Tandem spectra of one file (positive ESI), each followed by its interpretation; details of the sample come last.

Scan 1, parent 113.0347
very strong (70-100%)	113.035 [C4H5N2O2+ (precursor)]
strong (30-70%)	70.029 [C3H4NO+ loss of HNCO]
medium (10-30%)	96.008 [C4H2NO2+ loss of NH3]
weak (0-10%)	95.024 [C4H3N2O+ loss of H2O] 67.055 90.001 99.006 69.034 71.050 95.049 70.066 96.045
What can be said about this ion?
Tentatively Uracil, O=c1cc[nH]c(=O)[nH]1 (C4H4N2O2, [M+H]+). RT 97 s.
Chance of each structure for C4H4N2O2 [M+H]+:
- Uracil, O=c1cc[nH]c(=O)[nH]1 (66%)
- not listed (34%)

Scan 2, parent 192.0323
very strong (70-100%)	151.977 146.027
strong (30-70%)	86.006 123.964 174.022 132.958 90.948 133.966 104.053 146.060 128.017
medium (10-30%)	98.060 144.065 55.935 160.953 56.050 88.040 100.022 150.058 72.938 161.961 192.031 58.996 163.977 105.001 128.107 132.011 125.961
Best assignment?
Best ion formula, uncertain: C6H10NO4S+. RT 98 s.

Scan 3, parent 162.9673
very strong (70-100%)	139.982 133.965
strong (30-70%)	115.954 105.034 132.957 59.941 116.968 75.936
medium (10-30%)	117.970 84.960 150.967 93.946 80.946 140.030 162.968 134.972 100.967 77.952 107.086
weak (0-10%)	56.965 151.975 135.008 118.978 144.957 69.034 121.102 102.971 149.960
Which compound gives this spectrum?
Likely inorganic or metal-containing ion. RT 98 s.

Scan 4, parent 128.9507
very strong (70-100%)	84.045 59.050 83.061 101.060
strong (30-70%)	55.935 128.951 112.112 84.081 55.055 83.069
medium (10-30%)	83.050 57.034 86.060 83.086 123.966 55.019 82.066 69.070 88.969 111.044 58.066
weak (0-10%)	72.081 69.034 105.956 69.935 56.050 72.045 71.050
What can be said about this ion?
No confident formula. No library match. RT 99 s.

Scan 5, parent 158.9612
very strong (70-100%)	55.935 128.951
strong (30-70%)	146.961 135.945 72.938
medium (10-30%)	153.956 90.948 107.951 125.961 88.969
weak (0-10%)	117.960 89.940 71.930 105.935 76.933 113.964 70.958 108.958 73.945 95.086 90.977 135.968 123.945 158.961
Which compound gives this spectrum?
Likely inorganic or metal-containing ion. RT 100 s.

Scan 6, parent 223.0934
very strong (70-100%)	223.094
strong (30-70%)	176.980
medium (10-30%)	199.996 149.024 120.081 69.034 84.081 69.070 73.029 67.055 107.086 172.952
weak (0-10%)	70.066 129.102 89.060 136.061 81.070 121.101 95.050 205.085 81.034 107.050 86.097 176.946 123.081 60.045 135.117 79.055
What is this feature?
Precursor loses H2O to 205.085. Fragments with one fitting formula: 123.081 C8H11O+, 121.101 C9H13+, 120.081 C8H10N+, 107.086 C8H11+, 95.050 C6H7O+, 89.060 C4H9O2+, 81.070 C6H9+, 81.034 C5H5O+, 79.055 C6H7+, 73.029 C3H5O2+, 69.070 C5H9+, 69.034 C4H5O+, 67.055 C5H7+, 60.045 C2H6NO+. Often a marker: 120.081 (phenylalanine immonium), 89.060 (polyethylene glycol unit); isomers are possible. No confident formula. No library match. RT 100 s.

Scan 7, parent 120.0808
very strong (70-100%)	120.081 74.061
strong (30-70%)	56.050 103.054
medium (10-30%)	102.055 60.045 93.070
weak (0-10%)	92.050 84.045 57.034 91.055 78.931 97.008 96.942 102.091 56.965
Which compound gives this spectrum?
Composition C8H10N+; not identified further. This scan alone may not settle the call. RT 101 s.

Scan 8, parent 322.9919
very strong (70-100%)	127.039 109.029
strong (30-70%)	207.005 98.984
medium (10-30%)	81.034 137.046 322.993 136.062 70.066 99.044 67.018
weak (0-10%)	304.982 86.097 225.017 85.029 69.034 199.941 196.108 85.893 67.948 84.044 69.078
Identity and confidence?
Fragments with one fitting formula: 109.029 C6H5O2+, 99.044 C5H7O2+, 86.097 C5H12N+, 81.034 C5H5O+, 70.066 C4H8N+, 67.018 C4H3O+. Often a marker: 70.066 (proline immonium); isomers are possible. No confident formula. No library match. RT 101 s.

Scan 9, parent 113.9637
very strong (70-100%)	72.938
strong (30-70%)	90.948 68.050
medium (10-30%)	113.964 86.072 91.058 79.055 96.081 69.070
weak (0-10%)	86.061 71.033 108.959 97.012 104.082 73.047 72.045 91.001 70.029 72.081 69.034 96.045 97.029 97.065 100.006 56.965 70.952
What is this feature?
Probably not a sample metabolite as such: iron adduct ion, FeC2H4NO+. RT 102 s.

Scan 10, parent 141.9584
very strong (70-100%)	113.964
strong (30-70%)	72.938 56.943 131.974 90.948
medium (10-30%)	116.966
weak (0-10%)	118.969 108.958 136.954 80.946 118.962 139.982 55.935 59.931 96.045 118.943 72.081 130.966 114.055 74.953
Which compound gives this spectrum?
Likely inorganic or metal-containing ion. RT 102 s.

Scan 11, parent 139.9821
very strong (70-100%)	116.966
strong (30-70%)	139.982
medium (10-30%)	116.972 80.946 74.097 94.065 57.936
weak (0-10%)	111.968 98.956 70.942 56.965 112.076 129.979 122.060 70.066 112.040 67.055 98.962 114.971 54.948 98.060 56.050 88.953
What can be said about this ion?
Likely inorganic or metal-containing ion. RT 103 s.

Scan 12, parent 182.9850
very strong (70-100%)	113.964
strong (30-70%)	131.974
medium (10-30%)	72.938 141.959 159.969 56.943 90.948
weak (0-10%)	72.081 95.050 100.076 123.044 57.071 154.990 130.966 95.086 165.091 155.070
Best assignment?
Likely inorganic or metal-containing ion. RT 103 s.

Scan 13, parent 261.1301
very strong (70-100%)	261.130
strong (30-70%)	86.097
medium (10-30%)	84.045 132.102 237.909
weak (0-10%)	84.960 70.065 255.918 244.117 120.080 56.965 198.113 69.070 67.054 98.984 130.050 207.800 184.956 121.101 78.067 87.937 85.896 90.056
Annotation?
Likely inorganic or metal-containing ion. This scan alone may not settle the call. RT 104 s.

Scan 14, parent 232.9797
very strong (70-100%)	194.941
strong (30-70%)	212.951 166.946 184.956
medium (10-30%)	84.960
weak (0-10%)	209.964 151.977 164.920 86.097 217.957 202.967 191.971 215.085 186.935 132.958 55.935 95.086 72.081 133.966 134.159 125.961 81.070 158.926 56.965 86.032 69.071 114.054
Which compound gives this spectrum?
Likely inorganic or metal-containing ion. RT 104 s.

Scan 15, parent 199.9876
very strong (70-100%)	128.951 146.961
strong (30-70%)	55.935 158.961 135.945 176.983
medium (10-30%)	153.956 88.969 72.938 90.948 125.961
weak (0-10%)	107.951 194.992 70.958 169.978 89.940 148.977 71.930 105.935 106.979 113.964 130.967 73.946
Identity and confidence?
Likely inorganic or metal-containing ion. RT 106 s.

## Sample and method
Organism or sample type: Golden Syrian hamster
Acquired on: Q Exactive Plus
Method: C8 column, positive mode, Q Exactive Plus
Treatment: antibiotics
Health: infected with Leishmania donovani
Material: spleen
Data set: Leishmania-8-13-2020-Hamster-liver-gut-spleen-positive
